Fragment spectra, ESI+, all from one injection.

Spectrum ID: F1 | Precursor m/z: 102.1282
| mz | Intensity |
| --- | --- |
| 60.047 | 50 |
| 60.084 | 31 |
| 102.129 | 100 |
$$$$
Ion formula probably C6H16N+. It comes off at 142 s.

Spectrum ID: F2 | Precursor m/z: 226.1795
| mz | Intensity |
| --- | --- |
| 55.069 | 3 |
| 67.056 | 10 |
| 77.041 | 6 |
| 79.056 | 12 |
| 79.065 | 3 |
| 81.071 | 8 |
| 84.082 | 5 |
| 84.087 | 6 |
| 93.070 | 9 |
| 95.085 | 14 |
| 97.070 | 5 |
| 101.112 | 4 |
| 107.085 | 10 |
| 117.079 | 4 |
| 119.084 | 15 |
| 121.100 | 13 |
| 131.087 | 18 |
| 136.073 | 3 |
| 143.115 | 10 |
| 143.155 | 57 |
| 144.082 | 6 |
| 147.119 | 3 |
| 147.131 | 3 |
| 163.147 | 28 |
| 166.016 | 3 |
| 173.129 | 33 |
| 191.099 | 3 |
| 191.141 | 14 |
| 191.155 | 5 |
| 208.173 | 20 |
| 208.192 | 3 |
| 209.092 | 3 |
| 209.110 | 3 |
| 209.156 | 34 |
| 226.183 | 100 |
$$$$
By mass alone: 95.085 C7H11+, 93.070 C7H9+, 81.071 C6H9+. Formula: undetermined. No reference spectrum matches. It comes off at 196 s.

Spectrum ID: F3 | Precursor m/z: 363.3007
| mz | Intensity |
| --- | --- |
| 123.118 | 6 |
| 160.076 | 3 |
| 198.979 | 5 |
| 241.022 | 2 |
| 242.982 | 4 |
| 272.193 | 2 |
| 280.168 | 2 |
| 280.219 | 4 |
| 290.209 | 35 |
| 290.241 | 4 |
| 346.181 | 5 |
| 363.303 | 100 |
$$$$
Composition C22H39N2O2+; not identified further. This scan alone may not settle the call. It comes off at 63 s.

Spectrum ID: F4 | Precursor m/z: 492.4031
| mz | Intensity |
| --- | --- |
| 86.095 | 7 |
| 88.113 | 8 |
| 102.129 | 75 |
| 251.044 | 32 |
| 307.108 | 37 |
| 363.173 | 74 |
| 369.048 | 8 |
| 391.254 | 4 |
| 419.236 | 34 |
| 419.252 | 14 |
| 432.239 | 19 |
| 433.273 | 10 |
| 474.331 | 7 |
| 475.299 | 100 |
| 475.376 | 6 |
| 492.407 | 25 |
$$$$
By mass alone: 102.129 C6H16N+, 88.113 C5H14N+. Formula: undetermined. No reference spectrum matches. It comes off at 164 s.

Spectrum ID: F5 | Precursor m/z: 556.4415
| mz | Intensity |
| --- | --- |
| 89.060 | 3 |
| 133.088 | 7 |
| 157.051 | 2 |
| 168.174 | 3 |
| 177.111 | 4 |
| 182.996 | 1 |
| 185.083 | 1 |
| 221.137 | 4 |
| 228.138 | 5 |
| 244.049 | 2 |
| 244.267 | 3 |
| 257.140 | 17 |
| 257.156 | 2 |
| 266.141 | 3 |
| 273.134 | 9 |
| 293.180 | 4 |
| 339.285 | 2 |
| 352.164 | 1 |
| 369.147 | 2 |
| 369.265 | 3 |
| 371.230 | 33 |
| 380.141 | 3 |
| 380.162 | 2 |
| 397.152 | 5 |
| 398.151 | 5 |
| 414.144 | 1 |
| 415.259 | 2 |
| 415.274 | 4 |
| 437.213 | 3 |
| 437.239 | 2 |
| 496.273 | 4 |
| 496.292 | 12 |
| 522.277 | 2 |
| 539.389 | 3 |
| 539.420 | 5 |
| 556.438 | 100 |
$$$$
By mass alone: 168.174 C11H22N+, 89.060 C4H9O2+. Formula: undetermined. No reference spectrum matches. It comes off at 71 s.

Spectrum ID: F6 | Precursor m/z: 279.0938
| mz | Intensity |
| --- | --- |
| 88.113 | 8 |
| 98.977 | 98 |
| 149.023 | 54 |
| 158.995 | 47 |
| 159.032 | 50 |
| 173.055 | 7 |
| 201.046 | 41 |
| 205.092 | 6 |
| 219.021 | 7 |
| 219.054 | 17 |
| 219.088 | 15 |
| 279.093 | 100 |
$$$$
Composition C18H16OP+; not identified further. Some main peaks are unassigned, so the spectrum may be mixed. It comes off at 142 s.

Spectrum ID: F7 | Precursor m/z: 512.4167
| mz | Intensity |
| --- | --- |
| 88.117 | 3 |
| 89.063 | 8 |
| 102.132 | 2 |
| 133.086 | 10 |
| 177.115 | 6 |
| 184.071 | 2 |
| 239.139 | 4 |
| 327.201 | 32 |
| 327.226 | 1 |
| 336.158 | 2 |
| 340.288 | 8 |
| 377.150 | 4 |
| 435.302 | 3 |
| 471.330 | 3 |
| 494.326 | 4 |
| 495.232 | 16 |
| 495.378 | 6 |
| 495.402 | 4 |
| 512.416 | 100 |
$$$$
Ion C26H58NO8+, likely [M+NH4]+ of C26H54O8; structure open. It comes off at 74 s.

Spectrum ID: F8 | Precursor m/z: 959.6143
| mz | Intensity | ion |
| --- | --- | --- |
| 339.290 | 10 | C21H39O3+ |
| 462.299 | 10 |  |
| 480.308 | 74 |  |
| 522.359 | 7 |  |
| 959.612 | 100 | C46H93N2O14P2+ precursor |
$$$$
Ion formula probably C46H93N2O14P2+. Class: Glycerophospholipids. (p = 0.85). It comes off at 115 s.

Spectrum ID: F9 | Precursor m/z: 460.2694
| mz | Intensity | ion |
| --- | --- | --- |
| 74.099 | 4 |  |
| 119.086 | 24 | C9H11+ |
| 135.081 | 7 | C9H11O+ |
| 281.140 | 6 | C15H21O5+ |
| 415.213 | 42 | C24H31O6+ loss of C2H7N |
| 460.271 | 100 | C26H38NO6+ precursor |
$$$$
Ion formula probably C26H38NO6+. (p = 0.59). It comes off at 32 s.

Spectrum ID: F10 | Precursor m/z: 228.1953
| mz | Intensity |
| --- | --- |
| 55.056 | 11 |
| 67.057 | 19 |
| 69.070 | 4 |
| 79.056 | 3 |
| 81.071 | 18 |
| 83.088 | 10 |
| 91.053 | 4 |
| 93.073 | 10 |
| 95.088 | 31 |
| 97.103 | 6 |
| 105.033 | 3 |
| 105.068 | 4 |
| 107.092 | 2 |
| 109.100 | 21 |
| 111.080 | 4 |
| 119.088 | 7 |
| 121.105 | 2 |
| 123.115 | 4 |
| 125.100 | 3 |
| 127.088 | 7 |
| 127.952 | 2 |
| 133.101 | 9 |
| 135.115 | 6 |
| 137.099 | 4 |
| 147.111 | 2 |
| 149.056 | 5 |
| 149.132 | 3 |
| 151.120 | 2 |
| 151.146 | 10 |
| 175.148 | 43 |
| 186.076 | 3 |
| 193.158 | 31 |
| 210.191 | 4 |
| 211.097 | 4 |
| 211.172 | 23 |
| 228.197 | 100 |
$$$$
Composition C13H26NO2+; not identified further. It comes off at 183 s.

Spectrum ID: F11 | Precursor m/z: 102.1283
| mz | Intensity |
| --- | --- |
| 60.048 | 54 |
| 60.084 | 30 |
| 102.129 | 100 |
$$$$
Ion formula probably C6H16N+. It comes off at 57 s.

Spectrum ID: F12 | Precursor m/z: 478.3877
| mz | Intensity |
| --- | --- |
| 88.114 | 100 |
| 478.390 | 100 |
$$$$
Ion formula probably C29H52NO4+. This scan alone may not settle the call. It comes off at 171 s.

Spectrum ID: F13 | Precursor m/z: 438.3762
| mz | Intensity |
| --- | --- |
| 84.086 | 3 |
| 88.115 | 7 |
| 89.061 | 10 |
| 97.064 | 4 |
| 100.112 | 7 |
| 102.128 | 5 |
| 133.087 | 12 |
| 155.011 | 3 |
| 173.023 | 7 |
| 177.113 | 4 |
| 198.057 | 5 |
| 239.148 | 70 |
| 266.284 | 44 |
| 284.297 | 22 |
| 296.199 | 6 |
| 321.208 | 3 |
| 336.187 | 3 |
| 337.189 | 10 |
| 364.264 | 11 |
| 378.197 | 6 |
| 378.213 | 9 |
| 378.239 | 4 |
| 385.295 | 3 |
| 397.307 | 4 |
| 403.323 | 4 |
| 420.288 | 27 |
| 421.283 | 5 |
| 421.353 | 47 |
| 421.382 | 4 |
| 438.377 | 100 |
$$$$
Composition C23H52NO6+; not identified further. This scan alone may not settle the call. It comes off at 141 s.

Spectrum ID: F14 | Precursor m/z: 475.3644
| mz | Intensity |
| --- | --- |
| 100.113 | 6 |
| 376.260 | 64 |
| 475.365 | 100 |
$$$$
By mass alone: 100.113 C6H14N+. Ranked ion formulas (unconfirmed): C27H47N4O3+ 0.11. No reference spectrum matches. It comes off at 40 s.

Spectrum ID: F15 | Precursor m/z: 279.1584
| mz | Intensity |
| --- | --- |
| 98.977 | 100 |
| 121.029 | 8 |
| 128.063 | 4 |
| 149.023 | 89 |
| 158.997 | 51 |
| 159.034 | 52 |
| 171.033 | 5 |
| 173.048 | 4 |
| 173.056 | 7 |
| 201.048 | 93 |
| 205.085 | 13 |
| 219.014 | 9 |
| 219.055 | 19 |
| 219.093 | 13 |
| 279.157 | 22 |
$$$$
Likely calcium adduct ion: CaC10H27N2O4+. (p = 0.73). It comes off at 191 s.

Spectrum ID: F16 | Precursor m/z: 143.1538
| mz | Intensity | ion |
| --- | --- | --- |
| 59.063 | 12 |  |
| 84.082 | 11 | C5H10N+ loss of C3H9N |
| 101.108 | 18 | C5H13N2+ loss of C3H6 |
| 101.954 | 1 |  |
| 102.093 | 6 |  |
| 125.094 | 1 |  |
| 125.107 | 1 |  |
| 143.155 | 100 | C8H19N2+ precursor |
$$$$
Ion C8H19N2+, likely [M+H]+ of C8H18N2; structure open. (p = 0.87). It comes off at 142 s.
Possible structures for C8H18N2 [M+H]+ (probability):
0.06 N,N'-di(propan-2-yl)ethene-1,2-diamine, CC(C)NC=CNC(C)C
0.06 N,N'-di(propan-2-yl)ethanimidamide, CC(=NC(C)C)NC(C)C
0.88 not listed

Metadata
Organism or sample type: Mus musculus
Study design: Lipidomics of plasma, kidney, sciatic nerve and retina from control (db/m) and diabetic (db/db) mice. The study compares diabetic with control animals within each tissue to look at microvascular complications.
Health: control
Genotype: db/m
Material: sciatic nerve
Enos background: +/+
Dataset: Metabolomics Workbench ST000672 - GNPS - Diabetic Microvascular Plasma/Tissue Comparison (part II)
